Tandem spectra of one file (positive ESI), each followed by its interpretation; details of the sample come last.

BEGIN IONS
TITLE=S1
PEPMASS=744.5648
194.9869 3
244.2138 16
245.2178 3
306.3052 20
307.3105 5
324.3168 29
325.3198 8
532.5082 11 C35H66NO2+
533.5117 4
550.5181 100 C35H68NO3+
551.5217 42
552.5271 9
568.5286 16 C35H70NO4+
569.5336 8
END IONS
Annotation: Best ion formula, uncertain: C41H78NO10+. The call may need more than this one scan. Retention 415 s.
Structure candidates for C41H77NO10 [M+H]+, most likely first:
  23% CCCCCCCCCCCCC(O)C(=O)NC(COC1OC(C(=O)O)C(O)C(O)C1O)C(O)CCCCCCCCCC1CC1CCCCCC
  77% something else

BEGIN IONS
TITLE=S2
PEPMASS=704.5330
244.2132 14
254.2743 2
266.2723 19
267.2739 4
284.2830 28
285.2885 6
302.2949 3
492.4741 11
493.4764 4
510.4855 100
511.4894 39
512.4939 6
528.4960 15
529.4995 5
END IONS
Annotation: Best ion formula, uncertain: C38H74NO10+. This ion alone may not settle the call. Retention 400 s.

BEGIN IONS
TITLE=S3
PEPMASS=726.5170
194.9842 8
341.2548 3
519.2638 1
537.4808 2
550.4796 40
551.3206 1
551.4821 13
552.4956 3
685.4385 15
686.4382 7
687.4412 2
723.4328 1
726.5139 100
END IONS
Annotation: Likely formula C38H73NO10 ([M+Na]+, ion C38H73NNaO10+). Retention 398 s.

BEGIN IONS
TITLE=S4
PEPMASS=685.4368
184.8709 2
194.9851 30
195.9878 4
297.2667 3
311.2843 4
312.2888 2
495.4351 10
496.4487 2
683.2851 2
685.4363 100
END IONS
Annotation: Best ion formula, uncertain: C42H63NaO4P+. A better scan would help confirm this. Retention 399 s.

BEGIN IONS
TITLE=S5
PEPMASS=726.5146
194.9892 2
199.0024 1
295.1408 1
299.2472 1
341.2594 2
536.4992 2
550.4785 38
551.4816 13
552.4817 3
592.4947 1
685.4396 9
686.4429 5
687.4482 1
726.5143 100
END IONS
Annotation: Best ion formula, uncertain: C38H73NNaO10+. Retention 399 s.

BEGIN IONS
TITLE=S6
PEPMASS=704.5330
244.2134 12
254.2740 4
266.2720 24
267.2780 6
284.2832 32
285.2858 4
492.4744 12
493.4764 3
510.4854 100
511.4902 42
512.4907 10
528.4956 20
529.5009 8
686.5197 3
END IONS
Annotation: Best ion formula, uncertain: C38H74NO10+. This ion alone may not settle the call. Retention 402 s.

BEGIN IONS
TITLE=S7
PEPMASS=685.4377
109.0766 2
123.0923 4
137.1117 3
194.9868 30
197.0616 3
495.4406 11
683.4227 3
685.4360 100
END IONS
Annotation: Best ion formula, uncertain: C42H63NaO4P+. A better scan would help confirm this. Retention 397 s.

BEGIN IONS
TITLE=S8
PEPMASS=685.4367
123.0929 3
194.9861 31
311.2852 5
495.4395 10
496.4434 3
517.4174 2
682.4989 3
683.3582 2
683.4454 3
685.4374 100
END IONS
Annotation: Best ion formula, uncertain: C42H63NaO4P+. A better scan would help confirm this. Retention 396 s.

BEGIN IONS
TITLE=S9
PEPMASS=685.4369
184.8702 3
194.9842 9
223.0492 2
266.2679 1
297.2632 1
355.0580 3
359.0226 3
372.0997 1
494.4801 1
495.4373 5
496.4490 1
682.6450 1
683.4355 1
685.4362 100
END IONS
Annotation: Best ion formula, uncertain: C42H63NaO4P+. This ion alone may not settle the call. Retention 413 s.

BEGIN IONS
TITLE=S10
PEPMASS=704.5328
81.0425 4
184.0545 7
194.9847 6
244.2151 17
266.2729 15
284.2837 27
492.4761 6 C32H62NO2+
493.4761 4 C36H61+
510.4876 100 C32H64NO3+
511.4891 35
512.4934 4
528.4960 22
529.4970 12 C36H65O2+
537.4921 6
END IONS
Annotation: Likely the lipid HexCer 32:1;O4 (C38H73NO10, [M+H]+). This ion alone may not settle the call. Retention 404 s.

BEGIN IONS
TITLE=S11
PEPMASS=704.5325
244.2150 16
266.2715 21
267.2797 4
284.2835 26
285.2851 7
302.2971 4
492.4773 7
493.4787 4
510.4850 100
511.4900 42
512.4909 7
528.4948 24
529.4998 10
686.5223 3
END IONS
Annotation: Best ion formula, uncertain: C38H74NO10+. This ion alone may not settle the call. Retention 398 s.

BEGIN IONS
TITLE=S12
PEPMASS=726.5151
194.9850 3
244.2164 2
341.2609 5
342.2641 2
536.4999 6 C32H67NNaO3+
537.5027 3
550.4789 41 C32H65NNaO4+
551.4833 18
552.4883 3
554.5142 3 C34H68NO4+
592.4974 2
685.4341 9
686.4372 5
726.5143 100 precursor
END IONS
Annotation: Likely formula C38H73NO10 ([M+Na]+, ion C38H73NNaO10+). Class: Sphingolipids. Retention 400 s.
Structure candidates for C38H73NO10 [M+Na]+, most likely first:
  30% Alpha-Galactouronosylceramide II, CCCCCCCCCCCCCCCC(O)C(COC1OC(C(=O)O)C(O)C(O)C1O)NC(=O)C(O)CCCCCCCCCCCC
  6% CCCCCCCCCCCCCCC(O)C(O)C(COC1OC(C(=O)O)C(O)C(O)C1O)NC(=O)CCCCCCCCCCCCC (in silico)
  64% something else

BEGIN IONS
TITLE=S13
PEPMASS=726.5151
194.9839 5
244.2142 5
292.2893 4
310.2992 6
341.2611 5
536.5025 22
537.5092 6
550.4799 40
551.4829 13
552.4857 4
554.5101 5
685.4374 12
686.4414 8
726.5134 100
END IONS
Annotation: Best ion formula, uncertain: C38H73NNaO10+. A better scan would help confirm this. Retention 402 s.

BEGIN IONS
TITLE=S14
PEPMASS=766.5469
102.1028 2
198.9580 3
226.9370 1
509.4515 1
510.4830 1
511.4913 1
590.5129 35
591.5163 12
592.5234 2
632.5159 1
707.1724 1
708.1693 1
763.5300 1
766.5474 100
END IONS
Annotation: Precursor loses C6H8O6 to 590.5129. By mass alone: 102.1028 C4H12N3+. Retention 413 s.

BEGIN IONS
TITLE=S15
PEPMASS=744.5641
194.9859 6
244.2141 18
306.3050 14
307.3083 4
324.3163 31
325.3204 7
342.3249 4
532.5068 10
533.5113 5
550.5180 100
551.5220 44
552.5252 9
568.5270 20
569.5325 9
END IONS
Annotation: Best ion formula, uncertain: C41H78NO10+. The call may need more than this one scan. Retention 414 s.

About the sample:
Source given for the study: Skin microbe isolates
Acquired on: impact HD
Study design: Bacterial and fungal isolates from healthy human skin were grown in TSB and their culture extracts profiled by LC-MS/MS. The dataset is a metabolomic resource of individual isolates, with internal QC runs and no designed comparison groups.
Run details: material: culture extract of skin isolate; medium: TSB; setting: human skin isolate; extract: SPE HLB, 100% MeOH elution
Title: Human Skin Microbiome Isolates
Accession: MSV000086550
